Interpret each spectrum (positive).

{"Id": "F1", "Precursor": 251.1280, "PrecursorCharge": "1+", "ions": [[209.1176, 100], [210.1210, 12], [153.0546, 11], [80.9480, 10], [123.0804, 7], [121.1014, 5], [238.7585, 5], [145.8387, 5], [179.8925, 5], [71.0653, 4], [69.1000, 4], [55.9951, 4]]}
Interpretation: Ion formula C14H19O4+; adduct and structure open. A better scan would help confirm this. (p = 0.94). Observed at 4.5 min.
Peak formulas, by exact mass: 209.1176: C12H17O3+ (loss of C2H2O) | 153.0546: C8H9O3+ (loss of C6H10O) | 123.0804: C8H11O+ | 121.1014: C9H13+
Chance of each structure for C14H20O5 [M+H-H2O]+: CCCCCc1oc(CCC(=O)O)c(C(=O)O)c1C (0.10) | none of these (0.90)

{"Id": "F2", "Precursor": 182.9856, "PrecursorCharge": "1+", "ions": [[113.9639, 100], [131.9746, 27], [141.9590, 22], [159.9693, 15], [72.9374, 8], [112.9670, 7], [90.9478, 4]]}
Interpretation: Likely inorganic or metal-containing ion. (p = 0.80). Observed at 4.6 min.

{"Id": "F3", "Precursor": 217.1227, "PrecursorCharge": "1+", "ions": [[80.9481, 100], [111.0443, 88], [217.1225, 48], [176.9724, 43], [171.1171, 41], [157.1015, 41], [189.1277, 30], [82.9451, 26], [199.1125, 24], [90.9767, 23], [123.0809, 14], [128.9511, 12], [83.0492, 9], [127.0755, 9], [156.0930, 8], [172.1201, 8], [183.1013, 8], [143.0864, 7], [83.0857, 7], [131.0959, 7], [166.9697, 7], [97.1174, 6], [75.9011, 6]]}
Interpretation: Ion formula C14H17O2+; adduct and structure open. A better scan would help confirm this. (p = 0.97). Observed at 4.4 min.
Peak formulas, by exact mass: 217.1225: precursor | 199.1125: C14H15O+ (loss of H2O) | 189.1277: C13H17O+ (loss of CO) | 171.1171: C13H15+ (loss of CH2O2) | 157.1015: C12H13+ (loss of C2H4O2) | 143.0864: C11H11+ (loss of C3H6O2) | 127.0755: C7H11O2+ (loss of C7H6) | 123.0809: C8H11O+ (loss of C6H6O) | 111.0443: C6H7O2+ | 83.0857: C6H11+ | 83.0492: C5H7O+

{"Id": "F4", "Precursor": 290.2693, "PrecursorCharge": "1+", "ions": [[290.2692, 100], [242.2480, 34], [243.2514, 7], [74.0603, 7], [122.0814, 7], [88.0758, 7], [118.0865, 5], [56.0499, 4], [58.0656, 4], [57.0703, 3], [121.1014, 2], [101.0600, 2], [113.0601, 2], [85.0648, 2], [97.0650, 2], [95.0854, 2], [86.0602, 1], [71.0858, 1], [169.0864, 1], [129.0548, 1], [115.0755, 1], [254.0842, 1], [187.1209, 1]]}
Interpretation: C16H36NO3+; most likely C16H35NO3 as [M+H]+. No structure assigned. Likely class: Organonitrogen compounds. (p = 0.88). Observed at 4.3 min.
Peak formulas, by exact mass: 290.2692: precursor | 242.2480: C15H32NO+ (loss of CH4O2) | 122.0814: C4H12NO3+ | 121.1014: C9H13+ | 118.0865: C5H12NO2+ | 113.0601: C6H9O2+ | 101.0600: C5H9O2+ | 97.0650: C6H9O+ | 95.0854: C7H11+ | 88.0758: C4H10NO+ | 86.0602: C4H8NO+ | 85.0648: C5H9O+ | 74.0603: C3H8NO+ | 58.0656: C3H8N+ | 57.0703: C4H9+ | 56.0499: C3H6N+
Chance of each structure for C16H35NO3 [M+H]+: N,N-bis(2-hydroxyethyl)dodecan-1-amine oxide, CCCCCCCCCCCC[N+]([O-])(CCO)CCO (0.49) | none of these (0.51)

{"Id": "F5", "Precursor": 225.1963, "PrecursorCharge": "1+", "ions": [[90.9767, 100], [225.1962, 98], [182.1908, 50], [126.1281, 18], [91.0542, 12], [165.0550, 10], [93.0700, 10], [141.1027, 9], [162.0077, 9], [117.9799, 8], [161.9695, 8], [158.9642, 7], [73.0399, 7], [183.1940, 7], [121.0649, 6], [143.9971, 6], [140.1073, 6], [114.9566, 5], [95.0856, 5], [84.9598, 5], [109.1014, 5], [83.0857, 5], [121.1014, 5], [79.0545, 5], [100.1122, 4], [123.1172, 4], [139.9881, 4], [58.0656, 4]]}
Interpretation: Tentative composition C13H25N2O+. The call may need more than this one scan. Observed at 4.5 min.

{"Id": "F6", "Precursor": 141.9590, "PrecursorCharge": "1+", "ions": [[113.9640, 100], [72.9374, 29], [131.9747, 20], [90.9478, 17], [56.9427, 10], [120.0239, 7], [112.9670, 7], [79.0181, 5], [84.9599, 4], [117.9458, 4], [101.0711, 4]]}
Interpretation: Likely inorganic or metal-containing ion. (p = 0.80). Observed at 4.4 min.

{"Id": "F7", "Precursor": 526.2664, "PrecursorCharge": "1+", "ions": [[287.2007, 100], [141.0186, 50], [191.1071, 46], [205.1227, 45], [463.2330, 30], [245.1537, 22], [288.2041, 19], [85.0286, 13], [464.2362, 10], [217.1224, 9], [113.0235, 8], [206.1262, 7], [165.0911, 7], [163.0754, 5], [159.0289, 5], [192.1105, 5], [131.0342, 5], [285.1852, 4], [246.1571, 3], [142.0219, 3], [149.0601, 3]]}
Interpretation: C26H40NO10+; most likely C26H36O10 as [M+NH4]+. No structure assigned. Likely class: Prenol lipids. (p = 0.88). Observed at 4.5 min.
Peak formulas, by exact mass: 463.2330: C25H35O8+ (loss of CH5NO2) | 287.2007: C19H27O2+ | 245.1537: C16H21O2+ | 217.1224: C14H17O2+ | 205.1227: C13H17O2+ | 191.1071: C12H15O2+ | 165.0911: C10H13O2+ | 163.0754: C10H11O2+ | 159.0289: C6H7O5+ | 141.0186: C6H5O4+ | 131.0342: C5H7O4+ | 113.0235: C5H5O3+ | 85.0286: C4H5O2+

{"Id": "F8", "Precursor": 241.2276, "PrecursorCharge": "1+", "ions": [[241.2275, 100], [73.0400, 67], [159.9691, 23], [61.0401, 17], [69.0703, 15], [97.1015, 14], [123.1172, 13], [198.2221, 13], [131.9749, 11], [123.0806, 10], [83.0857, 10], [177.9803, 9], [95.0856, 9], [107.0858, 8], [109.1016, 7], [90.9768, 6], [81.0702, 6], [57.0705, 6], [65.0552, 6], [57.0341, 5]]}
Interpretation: Tentative composition C14H29N2O+. (p = 0.79). Observed at 4.3 min.
Peak formulas, by exact mass: 241.2275: precursor | 198.2221: C13H28N+ (loss of HNCO) | 123.1172: C9H15+ | 123.0806: C8H11O+ | 109.1016: C8H13+ | 107.0858: C8H11+ | 97.1015: C7H13+ | 95.0856: C7H11+ | 83.0857: C6H11+ | 81.0702: C6H9+ | 73.0400: C2H5N2O+ | 69.0703: C5H9+ | 57.0705: C4H9+ | 57.0341: C3H5O+

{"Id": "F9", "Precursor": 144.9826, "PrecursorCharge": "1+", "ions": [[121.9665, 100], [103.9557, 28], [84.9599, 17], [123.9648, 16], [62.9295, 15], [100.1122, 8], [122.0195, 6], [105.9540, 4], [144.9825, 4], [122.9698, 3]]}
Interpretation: Likely inorganic or metal-containing ion. (p = 0.80). Observed at 4.4 min.

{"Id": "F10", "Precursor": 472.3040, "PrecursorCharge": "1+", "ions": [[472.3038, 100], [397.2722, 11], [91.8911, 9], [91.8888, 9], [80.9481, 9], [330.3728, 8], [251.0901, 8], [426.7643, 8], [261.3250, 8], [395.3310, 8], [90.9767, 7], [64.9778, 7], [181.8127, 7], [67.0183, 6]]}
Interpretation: Ion formula C26H43NNaO5+; adduct and structure open. Another ion of the same compound would help confirm this. Observed at 4.4 min.

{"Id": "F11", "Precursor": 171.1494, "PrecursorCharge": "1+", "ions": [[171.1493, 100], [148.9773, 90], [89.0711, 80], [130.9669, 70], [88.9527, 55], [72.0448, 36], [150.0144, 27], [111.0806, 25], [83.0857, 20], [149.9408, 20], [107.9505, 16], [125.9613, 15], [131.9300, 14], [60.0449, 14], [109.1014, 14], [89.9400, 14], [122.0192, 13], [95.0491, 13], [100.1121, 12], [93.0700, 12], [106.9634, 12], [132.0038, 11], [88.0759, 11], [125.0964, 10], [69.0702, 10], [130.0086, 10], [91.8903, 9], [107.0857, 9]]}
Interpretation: Tentative composition C9H19N2O+. Much of the strong signal is not assigned to this ion. Observed at 4.4 min.

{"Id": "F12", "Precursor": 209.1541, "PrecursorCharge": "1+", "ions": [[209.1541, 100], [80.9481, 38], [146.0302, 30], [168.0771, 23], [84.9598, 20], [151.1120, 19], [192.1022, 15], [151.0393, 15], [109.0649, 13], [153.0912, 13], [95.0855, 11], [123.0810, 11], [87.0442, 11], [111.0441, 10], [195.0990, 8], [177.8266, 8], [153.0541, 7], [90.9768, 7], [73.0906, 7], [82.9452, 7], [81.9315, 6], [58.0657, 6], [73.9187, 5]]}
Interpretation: Tentative composition C13H21O2+. A better scan would help confirm this. Observed at 4.3 min.

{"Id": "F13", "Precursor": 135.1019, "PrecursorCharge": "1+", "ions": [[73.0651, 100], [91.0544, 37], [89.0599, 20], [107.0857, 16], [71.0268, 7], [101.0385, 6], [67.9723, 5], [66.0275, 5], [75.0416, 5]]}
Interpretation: Likely 2-(2-Ethoxyethoxy)ethanol, CCOCCOCCO (C6H14O3, [M+H]+). Likely class: Organooxygen compounds. (p = 0.81). Observed at 4.3 min.
Peak formulas, by exact mass: 89.0599: C4H9O2+ (loss of C2H6O) | 73.0651: C4H9O+ from *CCOCC
Chance of each structure for C6H14O3 [M+H]+: 2-(2-Ethoxyethoxy)ethanol, CCOCCOCCO (0.81) | none of these (0.19)

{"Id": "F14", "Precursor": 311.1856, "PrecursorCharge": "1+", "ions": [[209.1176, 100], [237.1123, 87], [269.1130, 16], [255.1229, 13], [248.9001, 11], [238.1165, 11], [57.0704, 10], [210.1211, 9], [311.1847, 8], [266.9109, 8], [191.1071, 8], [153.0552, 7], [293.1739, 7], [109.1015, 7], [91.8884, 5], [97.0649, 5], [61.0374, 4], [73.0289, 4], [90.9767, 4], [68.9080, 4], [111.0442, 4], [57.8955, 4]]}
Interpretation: C17H27O5+; most likely C17H26O5 as [M+H]+. No structure assigned. A better scan would help confirm this. (p = 0.78). Observed at 4.5 min.
Peak formulas, by exact mass: 311.1847: precursor | 255.1229: C13H19O5+ (loss of C4H8) | 237.1123: C13H17O4+ (loss of C4H10O) | 209.1176: C12H17O3+ | 191.1071: C12H15O2+ | 153.0552: C8H9O3+ | 111.0442: C6H7O2+ | 109.1015: C8H13+ | 97.0649: C6H9O+ | 73.0289: C3H5O2+ | 57.0704: C4H9+

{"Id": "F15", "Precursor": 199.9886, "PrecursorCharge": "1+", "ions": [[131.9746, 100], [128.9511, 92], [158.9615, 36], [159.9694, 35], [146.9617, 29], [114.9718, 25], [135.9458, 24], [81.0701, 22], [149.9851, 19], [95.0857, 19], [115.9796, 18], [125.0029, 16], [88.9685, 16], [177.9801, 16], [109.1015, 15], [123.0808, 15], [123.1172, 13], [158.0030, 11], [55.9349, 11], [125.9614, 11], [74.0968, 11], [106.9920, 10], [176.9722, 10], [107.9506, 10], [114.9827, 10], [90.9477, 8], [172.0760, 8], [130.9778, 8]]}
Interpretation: Likely inorganic or metal-containing ion. (p = 0.80). Observed at 4.3 min.

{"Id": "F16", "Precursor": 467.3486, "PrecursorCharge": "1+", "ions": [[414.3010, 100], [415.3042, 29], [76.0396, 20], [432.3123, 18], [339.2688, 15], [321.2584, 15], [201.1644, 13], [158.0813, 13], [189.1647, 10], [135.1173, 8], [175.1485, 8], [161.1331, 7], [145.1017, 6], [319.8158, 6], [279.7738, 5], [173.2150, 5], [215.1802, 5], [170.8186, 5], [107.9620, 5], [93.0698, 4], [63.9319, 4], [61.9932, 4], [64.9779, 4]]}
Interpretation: Likely Glycoursodeoxycholic acid, CC(CCC(=O)NCC(=O)O)C1CCC2C3C(O)CC4CC(O)CCC4(C)C3CCC12C or a close isomer (C26H43NO5, [M+NH4]+). Likely class: Steroids and steroid derivatives. (p = 0.80). Observed at 4.3 min.
Peak formulas, by exact mass: 432.3123: C26H42NO4+ (loss of H2O + NH3) | 414.3010: C26H40NO3+ (loss of 2 H2O + NH3) | 339.2688: C24H35O+ | 321.2584: C24H33+ | 215.1802: C16H23+ | 201.1644: C15H21+ | 189.1647: C14H21+ | 175.1485: C13H19+ | 161.1331: C12H17+ | 158.0813: C7H12NO3+ | 145.1017: C11H13+ | 135.1173: C10H15+ | 93.0698: C7H9+ | 76.0396: C2H6NO2+

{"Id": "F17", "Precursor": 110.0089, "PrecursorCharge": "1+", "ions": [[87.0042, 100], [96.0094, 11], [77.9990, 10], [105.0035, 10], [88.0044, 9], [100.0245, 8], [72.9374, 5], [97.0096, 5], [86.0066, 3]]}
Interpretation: Probably not a sample metabolite as such: magnesium adduct ion, MgC3H4NO2+. (p = 0.94). Observed at 4.4 min.

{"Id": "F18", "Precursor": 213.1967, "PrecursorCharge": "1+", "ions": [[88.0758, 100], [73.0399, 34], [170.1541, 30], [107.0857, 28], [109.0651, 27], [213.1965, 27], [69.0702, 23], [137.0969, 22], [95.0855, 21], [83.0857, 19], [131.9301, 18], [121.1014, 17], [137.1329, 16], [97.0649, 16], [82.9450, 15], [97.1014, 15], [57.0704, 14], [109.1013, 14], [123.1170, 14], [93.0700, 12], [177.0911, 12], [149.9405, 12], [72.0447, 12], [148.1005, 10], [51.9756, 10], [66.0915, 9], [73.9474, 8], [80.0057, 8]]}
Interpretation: C12H25N2O+; most likely C12H24N2O as [M+H]+. No structure assigned. (p = 0.83). Observed at 4.5 min.
Peak formulas, by exact mass: 213.1965: precursor | 170.1541: C10H20NO+ (loss of C2H5N) | 137.1329: C10H17+ (loss of C2H8N2O) | 123.1170: C9H15+ (loss of C3H10N2O) | 121.1014: C9H13+ (loss of C3H12N2O) | 109.1013: C8H13+ | 109.0651: C7H9O+ | 107.0857: C8H11+ | 97.1014: C7H13+ | 97.0649: C6H9O+ | 95.0855: C7H11+ | 93.0700: C7H9+ | 88.0758: C4H10NO+ | 83.0857: C6H11+ | 73.0399: C2H5N2O+ | 72.0447: C3H6NO+ | 69.0702: C5H9+ | 57.0704: C4H9+

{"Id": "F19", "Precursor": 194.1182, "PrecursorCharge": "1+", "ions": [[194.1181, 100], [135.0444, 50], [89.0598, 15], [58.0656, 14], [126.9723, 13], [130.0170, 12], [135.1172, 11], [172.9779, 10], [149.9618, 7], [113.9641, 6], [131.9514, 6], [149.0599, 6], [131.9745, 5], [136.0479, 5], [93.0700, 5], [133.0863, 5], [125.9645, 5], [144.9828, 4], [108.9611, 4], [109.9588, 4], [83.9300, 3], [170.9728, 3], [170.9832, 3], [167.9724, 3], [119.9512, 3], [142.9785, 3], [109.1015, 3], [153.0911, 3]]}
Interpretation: Tentative composition C11H16NO2+. A better scan would help confirm this. (p = 0.88). Observed at 4.3 min.
Peak formulas, by exact mass: 194.1181: precursor | 153.0911: C9H13O2+ (loss of C2H3N) | 149.0599: C9H9O2+ (loss of C2H7N) | 135.1172: C10H15+ (loss of CHNO2) | 135.0444: C8H7O2+ (loss of C3H9N) | 109.1015: C8H13+ (loss of C3H3NO2) | 93.0700: C7H9+ | 58.0656: C3H8N+

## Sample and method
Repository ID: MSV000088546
